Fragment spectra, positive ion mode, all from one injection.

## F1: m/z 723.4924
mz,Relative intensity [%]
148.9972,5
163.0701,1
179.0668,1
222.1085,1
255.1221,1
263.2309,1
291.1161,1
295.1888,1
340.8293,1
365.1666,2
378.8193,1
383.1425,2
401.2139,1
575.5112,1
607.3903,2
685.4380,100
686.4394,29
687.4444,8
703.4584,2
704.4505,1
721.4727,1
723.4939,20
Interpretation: Ion formula probably C39H73NaO8P+. Much of the strong signal is not assigned to this ion. Retention time: 843 s.

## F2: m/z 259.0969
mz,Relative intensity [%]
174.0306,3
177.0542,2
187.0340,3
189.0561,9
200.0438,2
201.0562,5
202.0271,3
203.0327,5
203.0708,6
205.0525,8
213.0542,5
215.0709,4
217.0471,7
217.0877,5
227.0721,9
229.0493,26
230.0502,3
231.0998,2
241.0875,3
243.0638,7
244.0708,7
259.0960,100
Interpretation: Composition C15H15O4+; not identified further. A better scan would help confirm this. Retention time: 843 s.

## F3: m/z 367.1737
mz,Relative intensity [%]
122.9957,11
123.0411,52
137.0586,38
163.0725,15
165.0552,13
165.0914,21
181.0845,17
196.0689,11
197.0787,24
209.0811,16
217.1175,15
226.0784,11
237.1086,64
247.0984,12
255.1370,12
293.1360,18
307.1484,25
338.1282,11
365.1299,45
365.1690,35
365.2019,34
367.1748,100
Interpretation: Ion formula probably C18H24N4NaO3+. Estimated probability 0.58. Retention time: 844 s.
Assigned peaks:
293.1360: C15H18N4NaO+ (C3H6O2 lost)
217.1175: C10H16N3NaO+•
209.0811: C12H9N4+
197.0787: C9H10N4Na+
196.0689: C6H11N3NaO3+
181.0845: C8H11N3O2+•
165.0914: C10H13O2+
165.0552: C9H9O3+
163.0725: C8H12NaO2+
137.0586: C8H9O2+
123.0411: C5H8NaO2+
Candidates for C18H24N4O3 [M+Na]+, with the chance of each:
O=[N+]([O-])C1=CC=C2C(=NC3(CCCCC3)N2O)C1=NC1CCCCC1: 0.41
none of these: 0.59

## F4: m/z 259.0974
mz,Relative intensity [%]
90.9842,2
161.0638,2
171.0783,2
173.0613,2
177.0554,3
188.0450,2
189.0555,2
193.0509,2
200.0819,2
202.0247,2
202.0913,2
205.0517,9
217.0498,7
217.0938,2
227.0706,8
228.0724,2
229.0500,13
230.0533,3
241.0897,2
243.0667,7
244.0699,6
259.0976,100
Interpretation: Composition C15H15O4+; not identified further. A better scan would help confirm this. Retention time: 845 s.

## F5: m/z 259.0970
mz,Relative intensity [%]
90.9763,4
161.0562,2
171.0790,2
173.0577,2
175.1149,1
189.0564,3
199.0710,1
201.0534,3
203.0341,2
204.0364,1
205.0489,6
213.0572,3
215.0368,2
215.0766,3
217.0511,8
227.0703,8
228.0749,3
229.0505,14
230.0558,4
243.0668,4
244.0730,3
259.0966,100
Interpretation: Composition C15H15O4+; not identified further. A better scan would help confirm this. Retention time: 846 s.

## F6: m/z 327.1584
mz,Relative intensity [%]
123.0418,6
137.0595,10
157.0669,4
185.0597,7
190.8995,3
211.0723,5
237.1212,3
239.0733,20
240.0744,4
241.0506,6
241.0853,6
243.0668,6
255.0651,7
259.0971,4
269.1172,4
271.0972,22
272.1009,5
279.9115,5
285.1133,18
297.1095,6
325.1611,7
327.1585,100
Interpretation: C20H23O4+; most likely C20H22O4 as [M+H]+. No structure assigned. Retention time: 846 s.

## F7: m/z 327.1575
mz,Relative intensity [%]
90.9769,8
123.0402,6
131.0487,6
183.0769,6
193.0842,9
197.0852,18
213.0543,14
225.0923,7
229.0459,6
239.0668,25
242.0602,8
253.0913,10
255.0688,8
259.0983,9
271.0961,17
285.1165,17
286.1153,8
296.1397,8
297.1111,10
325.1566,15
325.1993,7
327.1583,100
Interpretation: Ion formula probably C20H23O4+. A better scan would help confirm this. Retention time: 847 s.

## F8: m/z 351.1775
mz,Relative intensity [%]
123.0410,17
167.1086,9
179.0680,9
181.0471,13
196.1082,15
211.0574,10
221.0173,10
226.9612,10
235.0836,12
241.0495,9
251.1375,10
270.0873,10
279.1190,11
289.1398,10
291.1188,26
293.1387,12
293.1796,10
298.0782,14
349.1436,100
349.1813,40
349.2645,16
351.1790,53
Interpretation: Ion formula probably C17H28NaO6+. The call may need more than this one scan. Much of the strong signal is not assigned to this ion. Retention time: 849 s.

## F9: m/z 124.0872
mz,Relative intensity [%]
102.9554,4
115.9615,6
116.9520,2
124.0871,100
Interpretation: Composition C6H10N3+; not identified further. A better scan would help confirm this. Retention time: 850 s.

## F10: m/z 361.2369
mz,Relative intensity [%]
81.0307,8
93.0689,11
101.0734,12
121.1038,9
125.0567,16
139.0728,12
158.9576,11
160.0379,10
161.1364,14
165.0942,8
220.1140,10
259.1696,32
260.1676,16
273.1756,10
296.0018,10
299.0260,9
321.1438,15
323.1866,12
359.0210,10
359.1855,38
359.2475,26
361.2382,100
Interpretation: Ion formula probably C22H33O4+. Retention time: 850 s.

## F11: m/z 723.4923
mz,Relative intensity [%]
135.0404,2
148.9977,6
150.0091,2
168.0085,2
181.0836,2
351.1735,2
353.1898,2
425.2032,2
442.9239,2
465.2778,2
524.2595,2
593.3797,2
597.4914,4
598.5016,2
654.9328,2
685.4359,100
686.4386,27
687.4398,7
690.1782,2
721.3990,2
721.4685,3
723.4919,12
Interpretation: Ion formula probably C39H73NaO8P+. Much of the strong signal is not assigned to this ion. Retention time: 851 s.

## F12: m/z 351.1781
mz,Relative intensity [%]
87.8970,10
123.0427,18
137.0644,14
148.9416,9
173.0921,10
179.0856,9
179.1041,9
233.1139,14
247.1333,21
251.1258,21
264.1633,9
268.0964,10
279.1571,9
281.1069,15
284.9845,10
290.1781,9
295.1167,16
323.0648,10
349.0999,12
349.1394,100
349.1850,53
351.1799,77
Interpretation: By mass alone: 173.0921 C7H13N2O3+. Retention time: 851 s.

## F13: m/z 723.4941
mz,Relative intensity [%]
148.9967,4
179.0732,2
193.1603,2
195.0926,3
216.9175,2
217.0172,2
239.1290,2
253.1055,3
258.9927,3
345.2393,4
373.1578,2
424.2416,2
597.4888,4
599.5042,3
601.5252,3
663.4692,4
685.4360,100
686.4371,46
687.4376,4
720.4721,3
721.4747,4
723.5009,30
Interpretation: Ion formula probably C39H73NaO8P+. Much of the strong signal is not assigned to this ion. Retention time: 852 s.

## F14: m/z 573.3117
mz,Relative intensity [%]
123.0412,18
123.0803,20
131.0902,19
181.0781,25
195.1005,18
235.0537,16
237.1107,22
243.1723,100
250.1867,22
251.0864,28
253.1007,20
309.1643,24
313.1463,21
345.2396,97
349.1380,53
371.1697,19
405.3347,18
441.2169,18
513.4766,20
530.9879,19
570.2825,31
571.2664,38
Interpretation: By mass alone: 123.0803 C8H11O+. Retention time: 854 s.

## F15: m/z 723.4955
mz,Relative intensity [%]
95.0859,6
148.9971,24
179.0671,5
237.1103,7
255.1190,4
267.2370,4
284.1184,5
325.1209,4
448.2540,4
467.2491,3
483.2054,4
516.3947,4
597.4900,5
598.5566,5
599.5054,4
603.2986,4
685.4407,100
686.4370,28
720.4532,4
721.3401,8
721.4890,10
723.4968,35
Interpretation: Ion formula probably C41H72O8P+. A better scan would help confirm this. Much of the strong signal is not assigned to this ion. Retention time: 856 s.

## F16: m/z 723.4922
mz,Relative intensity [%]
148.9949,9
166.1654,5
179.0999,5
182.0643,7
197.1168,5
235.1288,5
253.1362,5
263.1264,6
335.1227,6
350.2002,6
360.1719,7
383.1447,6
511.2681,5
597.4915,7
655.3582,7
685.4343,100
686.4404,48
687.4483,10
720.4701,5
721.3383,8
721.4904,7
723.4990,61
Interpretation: Ion formula probably C41H72O8P+. A better scan would help confirm this. Much of the strong signal is not assigned to this ion. Retention time: 858 s.

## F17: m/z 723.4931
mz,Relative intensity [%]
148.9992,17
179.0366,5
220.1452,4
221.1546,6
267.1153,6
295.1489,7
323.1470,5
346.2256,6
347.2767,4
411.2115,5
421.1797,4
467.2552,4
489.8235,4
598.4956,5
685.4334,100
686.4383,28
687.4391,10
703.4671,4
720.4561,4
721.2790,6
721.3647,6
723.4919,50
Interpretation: Ion formula probably C41H72O8P+. A better scan would help confirm this. Much of the strong signal is not assigned to this ion. Retention time: 859 s.

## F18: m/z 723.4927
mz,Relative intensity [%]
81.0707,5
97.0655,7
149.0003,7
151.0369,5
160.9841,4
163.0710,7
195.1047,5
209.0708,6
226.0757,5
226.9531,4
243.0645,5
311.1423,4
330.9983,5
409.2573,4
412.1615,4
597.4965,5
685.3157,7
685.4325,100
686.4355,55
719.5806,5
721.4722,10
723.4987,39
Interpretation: Ion formula probably C41H72O8P+. A better scan would help confirm this. Much of the strong signal is not assigned to this ion. Retention time: 860 s.

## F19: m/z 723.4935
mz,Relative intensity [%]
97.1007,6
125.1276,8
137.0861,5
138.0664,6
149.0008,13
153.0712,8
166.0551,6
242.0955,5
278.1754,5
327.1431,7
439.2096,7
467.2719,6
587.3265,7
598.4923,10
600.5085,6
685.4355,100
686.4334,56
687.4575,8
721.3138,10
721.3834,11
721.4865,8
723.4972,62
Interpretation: Ion formula probably C41H72O8P+. A better scan would help confirm this. Much of the strong signal is not assigned to this ion. Retention time: 861 s.

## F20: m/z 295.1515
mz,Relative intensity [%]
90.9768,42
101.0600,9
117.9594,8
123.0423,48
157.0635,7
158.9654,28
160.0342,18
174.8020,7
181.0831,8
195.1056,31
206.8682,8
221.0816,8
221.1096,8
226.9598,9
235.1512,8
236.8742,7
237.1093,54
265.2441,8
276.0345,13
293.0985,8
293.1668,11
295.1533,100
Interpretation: Reads as inorganic or metal-containing ion. A better scan would help confirm this. Estimated probability 0.78. Retention time: 863 s.

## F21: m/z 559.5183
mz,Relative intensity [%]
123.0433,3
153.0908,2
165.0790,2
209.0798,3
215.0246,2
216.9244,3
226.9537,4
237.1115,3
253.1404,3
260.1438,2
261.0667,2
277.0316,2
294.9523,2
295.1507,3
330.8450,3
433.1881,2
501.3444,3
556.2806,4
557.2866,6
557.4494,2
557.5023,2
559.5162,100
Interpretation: Ion formula probably C34H68N2NaO2+. Another ion of the same compound would help confirm this. Retention time: 864 s.

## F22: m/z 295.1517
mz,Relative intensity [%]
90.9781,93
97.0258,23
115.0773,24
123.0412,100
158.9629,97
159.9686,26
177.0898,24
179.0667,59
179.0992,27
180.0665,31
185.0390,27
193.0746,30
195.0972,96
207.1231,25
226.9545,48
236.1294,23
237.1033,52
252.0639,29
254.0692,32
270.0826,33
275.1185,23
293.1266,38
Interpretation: Reads as inorganic or metal-containing ion. A better scan would help confirm this. Estimated probability 0.78. Retention time: 864 s.

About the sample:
Sample origin: Citrus sinensis
Mass spectrometer: maXis 4G
Preparation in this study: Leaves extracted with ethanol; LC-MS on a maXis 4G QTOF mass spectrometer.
Extract: ethanol
Method: maXis 4G LC-MS
Material: leaf
Title: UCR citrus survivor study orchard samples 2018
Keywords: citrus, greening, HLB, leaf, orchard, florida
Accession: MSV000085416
